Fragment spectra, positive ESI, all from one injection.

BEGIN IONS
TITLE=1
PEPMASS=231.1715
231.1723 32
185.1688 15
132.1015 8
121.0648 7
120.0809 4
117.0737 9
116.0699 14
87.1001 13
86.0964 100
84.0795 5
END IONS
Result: Ion C11H23N2O3+, likely [M+H]+ of C11H22N2O3; structure open. Likely class: Carboxylic acids and derivatives. This scan alone may not settle the call. Estimated probability 0.93. Observed at 154 s.
Candidates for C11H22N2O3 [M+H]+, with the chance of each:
- Valylleucine, CC(C)CC(NC(=O)C(N)C(C)C)C(=O)O: 0.07
- ValylIsoleucine, CCC(C)C(NC(=O)C(N)C(C)C)C(=O)O: 0.06
- Leucylvaline, CC(C)CC(N)C(=O)NC(C(=O)O)C(C)C: 0.05
- CCCCNCC(=O)NC(C(=O)O)C(C)C: 0.03
- 2-(5-aminopentanoylamino)-4-methylpentanoic acid, CC(C)CC(NC(=O)CCCCN)C(=O)O: 0.03
- something else: 0.76
Peaks:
- 86.0964 = C5H12N+
- 120.0809 = C8H10N+
- 121.0648 = C8H9O+
- 132.1015 = C6H14NO2+ (loss of C5H9NO)
- 231.1723 = precursor

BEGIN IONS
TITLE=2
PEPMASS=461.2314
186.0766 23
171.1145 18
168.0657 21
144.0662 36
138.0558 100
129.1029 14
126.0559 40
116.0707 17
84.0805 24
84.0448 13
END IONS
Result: By mass alone: 168.0657 C8H10NO3+, 144.0662 C6H10NO3+, 138.0558 C7H8NO2+, 129.1029 C6H13N2O+, 126.0559 C6H8NO2+, 116.0707 C5H10NO2+, 84.0805 C5H10N+, 84.0448 C4H6NO+. Often a marker: 84.0805 (lysine or pipecolate immonium); isomers are possible. Observed at 154 s.

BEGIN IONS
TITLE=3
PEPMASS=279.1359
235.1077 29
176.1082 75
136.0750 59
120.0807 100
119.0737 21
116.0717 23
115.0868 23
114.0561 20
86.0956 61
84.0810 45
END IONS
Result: [M+H]+ of C14H18N2O4; probably tyrosyl-proline, NC(Cc1ccc(O)cc1)C(=O)N1CCCC1C(=O)O or a near isomer. Likely class: Carboxylic acids and derivatives. This scan alone may not settle the call. Estimated probability 0.78. Observed at 155 s.
Candidates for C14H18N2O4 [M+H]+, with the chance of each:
- tyrosyl-proline, NC(Cc1ccc(O)cc1)C(=O)N1CCCC1C(=O)O: 0.78
- something else: 0.22
Peaks:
- 84.0810 = C5H10N+
- 114.0561 = C5H8NO2+
- 115.0868 = C5H11N2O+
- 116.0717 = C5H10NO2+
- 119.0737 = C8H9N+•
- 120.0807 = C8H10N+
- 176.1082 = C11H14NO+
- 235.1077 = C12H15N2O3+ (loss of C2H4O)

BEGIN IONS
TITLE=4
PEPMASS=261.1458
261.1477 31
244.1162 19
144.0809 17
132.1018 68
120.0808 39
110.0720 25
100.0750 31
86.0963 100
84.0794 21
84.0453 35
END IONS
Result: Tentatively gamma-Glutamylleucine, CC(C)CC(NC(=O)CCC(N)C(=O)O)C(=O)O or a related isomer (C11H20N2O5, [M+H]+). Likely class: Carboxylic acids and derivatives. Estimated probability 0.58. Observed at 156 s.
Candidates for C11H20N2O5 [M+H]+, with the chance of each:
- gamma-Glutamylleucine, CC(C)CC(NC(=O)CCC(N)C(=O)O)C(=O)O: 0.34
- gamma-Glu-Ile, CCC(C)C(NC(=O)CCC(N)C(=O)O)C(=O)O: 0.25
- Glu-Leu, CC(C)CC(NC(=O)C(N)CCC(=O)O)C(=O)O: 0.05
- something else: 0.36
Peaks:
- 84.0453 = C4H6NO+
- 86.0963 = C5H12N+
- 100.0750 = C5H10NO+
- 120.0808 = C8H10N+
- 132.1018 = C6H14NO2+
- 144.0809 = C10H10N+
- 261.1477 = precursor

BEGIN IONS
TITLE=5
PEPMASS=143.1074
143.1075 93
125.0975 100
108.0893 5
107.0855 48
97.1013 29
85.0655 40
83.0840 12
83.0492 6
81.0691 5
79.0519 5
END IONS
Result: Ion C8H15O2+, likely [M+H]+ of C8H14O2; structure open. This scan alone may not settle the call. Estimated probability 0.92. Observed at 157 s.
Candidates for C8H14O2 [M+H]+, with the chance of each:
- gamma-Octanolactone, CCCCC1CCC(=O)O1: 0.09
- 3,6-Octanedione, CCC(=O)CCC(=O)CC: 0.04
- 6-methylheptane-2,5-dione, CC(=O)CCC(=O)C(C)C: 0.03
- 3-methylheptane-2,6-dione, CC(=O)CCC(C)C(C)=O: 0.03
- 2,5-Octanedione, CCCC(=O)CCC(C)=O: 0.03
- something else: 0.78
Peaks:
- 83.0492 = C5H7O+ (loss of C3H8O)
- 85.0655 = C5H9O+ (loss of C3H6O)
- 97.1013 = C7H13+ (loss of CH2O2)
- 107.0855 = C8H11+ (loss of 2 H2O)
- 143.1075 = precursor

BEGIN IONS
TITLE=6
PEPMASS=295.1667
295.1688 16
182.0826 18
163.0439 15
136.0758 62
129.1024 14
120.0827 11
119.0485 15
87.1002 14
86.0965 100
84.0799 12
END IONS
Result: [M+H]+ of C15H22N2O4; probably H-Tyr-Leu-OH, CC(C)CC(NC(=O)C(N)Cc1ccc(O)cc1)C(=O)O or a near isomer. Likely class: Carboxylic acids and derivatives. This scan alone may not settle the call. Estimated probability 0.89. Observed at 158 s.
Candidates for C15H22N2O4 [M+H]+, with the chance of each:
- H-Tyr-Leu-OH, CC(C)CC(NC(=O)C(N)Cc1ccc(O)cc1)C(=O)O: 0.36
- H-Tyr-Ile-OH, CCC(C)C(NC(=O)C(N)Cc1ccc(O)cc1)C(=O)O: 0.08
- something else: 0.56
Peaks:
- 86.0965 = C5H12N+
- 119.0485 = C8H7O+
- 129.1024 = C6H13N2O+
- 136.0758 = C8H10NO+
- 182.0826 = C9H12NO3+
- 295.1688 = precursor

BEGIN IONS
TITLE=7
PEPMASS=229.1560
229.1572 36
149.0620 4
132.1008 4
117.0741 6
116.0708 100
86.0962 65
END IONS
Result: Tentatively H-Ile-Pro-OH, CCC(C)C(N)C(=O)N1CCCC1C(=O)O or a related isomer (C11H20N2O3, [M+H]+). Likely class: Carboxylic acids and derivatives. Estimated probability 0.50. Observed at 159 s.
Candidates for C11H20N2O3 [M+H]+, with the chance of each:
- H-Ile-Pro-OH, CCC(C)C(N)C(=O)N1CCCC1C(=O)O: 0.18
- Leucylproline, CC(C)CC(N)C(=O)N1CCCC1C(=O)O: 0.14
- something else: 0.68
Peaks:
- 86.0962 = C5H12N+
- 116.0708 = C5H10NO2+
- 229.1572 = precursor

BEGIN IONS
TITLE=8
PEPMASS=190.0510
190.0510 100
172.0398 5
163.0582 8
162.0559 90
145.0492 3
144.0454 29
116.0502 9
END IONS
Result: [M+H]+ of C10H7NO3, probably Kynurenic acid, O=C(O)c1cc(=O)c2ccccc2[nH]1. Likely class: Quinolines and derivatives. Estimated probability 0.79. Observed at 159 s.
Candidates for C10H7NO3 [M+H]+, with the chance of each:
- Kynurenic acid, O=C(O)c1cc(=O)c2ccccc2[nH]1: 0.79
- 8-hydroxy-2-quinolinecarboxylic acid, O=C(O)c1ccc2cccc(O)c2n1: 0.05
- something else: 0.16
Peaks:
- 116.0502 = C8H6N+ (loss of C2H2O3)
- 144.0454 = C9H6NO+ (loss of CH2O2)
- 162.0559 = C9H8NO2+ (loss of CO)
- 172.0398 = C10H6NO2+ (loss of H2O)
- 190.0510 = precursor

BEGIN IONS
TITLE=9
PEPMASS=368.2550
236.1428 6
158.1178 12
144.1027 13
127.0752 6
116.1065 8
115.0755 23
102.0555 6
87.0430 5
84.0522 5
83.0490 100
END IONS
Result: By mass alone: 158.1178 C8H16NO2+, 144.1027 C7H14NO2+, 115.0755 C6H11O2+, 102.0555 C4H8NO2+, 83.0490 C5H7O+. Tentative formulas, best first: C19H34N3O4+ (score 0.09, explains 77%). Observed at 174 s.

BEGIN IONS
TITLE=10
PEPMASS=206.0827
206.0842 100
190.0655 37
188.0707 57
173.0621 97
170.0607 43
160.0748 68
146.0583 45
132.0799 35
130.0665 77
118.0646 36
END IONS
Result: Mass differences fit H2O to 188.0707, 2 H2O to 170.0607. Observed at 176 s.

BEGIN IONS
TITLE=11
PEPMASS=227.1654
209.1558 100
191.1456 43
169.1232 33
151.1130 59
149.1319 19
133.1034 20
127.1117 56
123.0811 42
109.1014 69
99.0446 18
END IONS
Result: Ion C13H23O3+, likely [M+H]+ of C13H22O3; structure open. This scan alone may not settle the call. Estimated probability 0.84. Observed at 176 s.
Peaks:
- 99.0446 = C5H7O2+
- 109.1014 = C8H13+
- 123.0811 = C8H11O+
- 127.1117 = C8H15O+
- 149.1319 = C11H17+ (loss of C2H6O3)
- 151.1130 = C10H15O+ (loss of C3H8O2)
- 169.1232 = C10H17O2+ (loss of C3H6O)

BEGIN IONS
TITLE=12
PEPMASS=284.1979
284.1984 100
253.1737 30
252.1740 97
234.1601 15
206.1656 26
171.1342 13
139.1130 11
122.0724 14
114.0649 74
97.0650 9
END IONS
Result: By mass alone: 97.0650 C6H9O+. Observed at 177 s.

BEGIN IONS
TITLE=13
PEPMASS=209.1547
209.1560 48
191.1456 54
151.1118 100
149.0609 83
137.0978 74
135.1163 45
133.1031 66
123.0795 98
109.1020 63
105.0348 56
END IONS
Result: Ion formula C13H21O2+; adduct and structure open. Observed at 177 s.

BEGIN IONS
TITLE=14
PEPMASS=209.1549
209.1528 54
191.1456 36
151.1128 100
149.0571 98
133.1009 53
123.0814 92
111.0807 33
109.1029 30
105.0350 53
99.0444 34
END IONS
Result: Ion formula probably C13H21O2+. Observed at 178 s.

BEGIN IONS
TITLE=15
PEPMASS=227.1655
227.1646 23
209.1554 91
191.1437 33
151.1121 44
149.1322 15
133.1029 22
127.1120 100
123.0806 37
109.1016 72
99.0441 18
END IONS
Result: Ion C13H23O3+, likely [M+H]+ of C13H22O3; structure open. Estimated probability 0.90. Observed at 178 s.
Candidates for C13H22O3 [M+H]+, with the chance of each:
- 6,6-dimethyl-2,5,10-undecanetrione, CC(=O)CCCC(C)(C)C(=O)CCC(C)=O: 0.19
- something else: 0.81
Peaks:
- 99.0441 = C5H7O2+
- 109.1016 = C8H13+
- 123.0806 = C8H11O+
- 127.1120 = C8H15O+
- 149.1322 = C11H17+ (loss of C2H6O3)
- 151.1121 = C10H15O+ (loss of C3H8O2)
- 191.1437 = C13H19O+ (loss of 2 H2O)
- 227.1646 = precursor

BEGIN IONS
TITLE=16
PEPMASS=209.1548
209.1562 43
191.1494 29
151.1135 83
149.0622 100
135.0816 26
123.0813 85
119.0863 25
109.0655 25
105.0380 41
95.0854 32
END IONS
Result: By mass alone: 123.0813 C8H11O+, 119.0863 C9H11+, 109.0655 C7H9O+, 95.0854 C7H11+. Observed at 179 s.

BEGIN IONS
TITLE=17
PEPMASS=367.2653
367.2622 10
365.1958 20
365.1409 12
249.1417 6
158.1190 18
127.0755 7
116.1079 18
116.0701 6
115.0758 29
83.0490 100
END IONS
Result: By mass alone: 127.0755 C7H11O2+, 115.0758 C6H11O2+, 83.0490 C5H7O+. Observed at 180 s.

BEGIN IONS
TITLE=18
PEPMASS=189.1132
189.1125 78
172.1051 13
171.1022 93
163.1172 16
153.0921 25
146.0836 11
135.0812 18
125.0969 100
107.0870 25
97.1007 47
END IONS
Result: Tentatively Azelaic acid, O=C(O)CCCCCCCC(=O)O (C9H16O4, [M+H]+). Likely class: Fatty Acyls. This scan alone may not settle the call. Estimated probability 0.64. Observed at 180 s.
Candidates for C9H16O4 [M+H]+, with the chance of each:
- Azelaic acid, O=C(O)CCCCCCCC(=O)O: 0.64
- something else: 0.36
Peaks:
- 97.1007 = C7H13+ (loss of C2H4O4)
- 125.0969 = C8H13O+ (loss of CH2O2 + H2O)
- 135.0812 = C9H11O+ (loss of 3 H2O)
- 153.0921 = C9H13O2+ (loss of 2 H2O)
- 171.1022 = C9H15O3+ (loss of H2O)
- 189.1125 = precursor

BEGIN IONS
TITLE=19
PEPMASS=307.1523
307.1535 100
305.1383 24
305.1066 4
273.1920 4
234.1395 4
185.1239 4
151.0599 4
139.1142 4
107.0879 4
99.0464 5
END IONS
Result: No annotation. Observed at 182 s.

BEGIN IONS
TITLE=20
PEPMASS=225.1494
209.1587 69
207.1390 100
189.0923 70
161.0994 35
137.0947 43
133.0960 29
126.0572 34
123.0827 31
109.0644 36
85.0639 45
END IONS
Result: Mass differences fit H2O to 207.1390. Observed at 182 s.

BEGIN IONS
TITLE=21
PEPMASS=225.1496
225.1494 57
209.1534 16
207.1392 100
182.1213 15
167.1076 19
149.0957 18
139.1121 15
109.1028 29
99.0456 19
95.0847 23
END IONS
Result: Ion formula C13H21O3+; adduct and structure open. Observed at 183 s.

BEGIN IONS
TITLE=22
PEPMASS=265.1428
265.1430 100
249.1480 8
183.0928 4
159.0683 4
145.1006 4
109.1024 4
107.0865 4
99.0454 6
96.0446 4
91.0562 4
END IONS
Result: Unassigned. Observed at 184 s.

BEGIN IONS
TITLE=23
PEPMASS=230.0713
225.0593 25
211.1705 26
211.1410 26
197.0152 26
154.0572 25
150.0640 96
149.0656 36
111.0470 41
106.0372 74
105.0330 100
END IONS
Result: No confident match or formula. Observed at 188 s.

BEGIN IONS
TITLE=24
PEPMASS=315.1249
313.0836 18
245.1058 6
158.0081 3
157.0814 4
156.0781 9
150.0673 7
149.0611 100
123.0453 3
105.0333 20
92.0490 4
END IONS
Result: Ion formula C18H19O5+; adduct and structure open. This scan alone may not settle the call. Observed at 189 s.

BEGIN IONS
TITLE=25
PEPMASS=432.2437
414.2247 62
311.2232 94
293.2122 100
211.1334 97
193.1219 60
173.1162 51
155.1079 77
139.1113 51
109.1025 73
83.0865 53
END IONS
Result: No annotation. Observed at 189 s.

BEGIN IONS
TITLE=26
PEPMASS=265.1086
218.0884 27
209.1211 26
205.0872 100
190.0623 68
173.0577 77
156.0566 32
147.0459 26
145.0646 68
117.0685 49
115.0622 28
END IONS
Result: Mass differences fit C2H4O2 to 205.0872. Observed at 193 s.

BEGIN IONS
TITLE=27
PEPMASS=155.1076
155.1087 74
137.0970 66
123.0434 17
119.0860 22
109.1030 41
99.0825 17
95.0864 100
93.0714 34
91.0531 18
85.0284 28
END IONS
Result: Mass differences fit H2O to 137.0970, 2 H2O to 119.0860, C2H4O2 to 95.0864. By mass alone: 137.0970 C9H13O+, 85.0284 C4H5O2+. Observed at 194 s.

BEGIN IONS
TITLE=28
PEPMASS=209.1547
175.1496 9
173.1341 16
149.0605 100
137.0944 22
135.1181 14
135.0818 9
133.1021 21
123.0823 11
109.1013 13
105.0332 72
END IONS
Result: Ion formula C13H21O2+; adduct and structure open. This scan alone may not settle the call. Observed at 194 s.

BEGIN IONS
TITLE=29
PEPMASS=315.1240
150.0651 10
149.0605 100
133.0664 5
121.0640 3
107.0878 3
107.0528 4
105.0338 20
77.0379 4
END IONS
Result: [M+H]+ of C18H18O5, probably Diethylene glycol dibenzoate, O=C(OCCOCCOC(=O)c1ccccc1)c1ccccc1. Likely class: Benzene and substituted derivatives. This scan alone may not settle the call. Estimated probability 0.84. Observed at 194 s.
Candidates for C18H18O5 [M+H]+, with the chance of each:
- Diethylene glycol dibenzoate, O=C(OCCOCCOC(=O)c1ccccc1)c1ccccc1: 0.84
- something else: 0.16
Peaks:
- 105.0338 = C7H5O+ benzoyl
- 149.0605 = C9H9O2+ (*CCOC(=O)c1ccccc1)

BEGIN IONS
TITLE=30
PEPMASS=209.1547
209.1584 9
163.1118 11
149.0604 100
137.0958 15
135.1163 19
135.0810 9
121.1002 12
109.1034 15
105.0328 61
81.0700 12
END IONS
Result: Ion formula C13H21O2+; adduct and structure open. This scan alone may not settle the call. Observed at 195 s.

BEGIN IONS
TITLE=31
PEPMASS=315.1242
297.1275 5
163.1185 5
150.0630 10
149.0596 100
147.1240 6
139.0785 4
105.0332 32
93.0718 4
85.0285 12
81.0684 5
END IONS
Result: Tentatively Diethylene glycol dibenzoate, O=C(OCCOCCOC(=O)c1ccccc1)c1ccccc1 or a related isomer (C18H18O5, [M+H]+). Estimated probability 0.64. Observed at 196 s.
Candidates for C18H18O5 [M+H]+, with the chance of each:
- Diethylene glycol dibenzoate, O=C(OCCOCCOC(=O)c1ccccc1)c1ccccc1: 0.45
- something else: 0.55
Peaks:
- 85.0285 = C4H5O2+
- 105.0332 = C7H5O+
- 149.0596 = C9H9O2+

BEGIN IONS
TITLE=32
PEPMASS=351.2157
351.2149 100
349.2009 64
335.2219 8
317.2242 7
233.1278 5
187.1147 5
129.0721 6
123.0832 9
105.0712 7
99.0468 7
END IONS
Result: Ion formula probably C18H32NaO5+. Observed at 196 s.

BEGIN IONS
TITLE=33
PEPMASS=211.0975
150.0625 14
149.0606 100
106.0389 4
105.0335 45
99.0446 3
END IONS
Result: Tentatively 2-(2-Hydroxyethoxy)ethyl benzoate, O=C(OCCOCCO)c1ccccc1 (C11H14O4, [M+H]+). Likely class: Benzene and substituted derivatives. This scan alone may not settle the call. Estimated probability 0.60. Observed at 197 s.
Candidates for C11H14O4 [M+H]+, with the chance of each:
- 2-(2-Hydroxyethoxy)ethyl benzoate, O=C(OCCOCCO)c1ccccc1: 0.60
- something else: 0.40
Peaks:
- 105.0335 = C7H5O+
- 149.0606 = C9H9O2+ (loss of C2H6O2)

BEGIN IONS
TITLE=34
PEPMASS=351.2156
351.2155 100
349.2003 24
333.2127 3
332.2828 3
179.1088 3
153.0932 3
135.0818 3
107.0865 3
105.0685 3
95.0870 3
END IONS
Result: Ion formula probably C18H32NaO5+. Observed at 197 s.

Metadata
Source: Homo sapiens
MS platform: maXis
Study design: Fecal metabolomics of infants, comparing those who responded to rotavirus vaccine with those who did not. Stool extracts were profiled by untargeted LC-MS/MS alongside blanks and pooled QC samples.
Run details: treatment: antibiotic use: <6 months; clinical group: rotavirus vaccine non-responder; extract: 90% ethanol; cesarean delivery: No; material: stool
Data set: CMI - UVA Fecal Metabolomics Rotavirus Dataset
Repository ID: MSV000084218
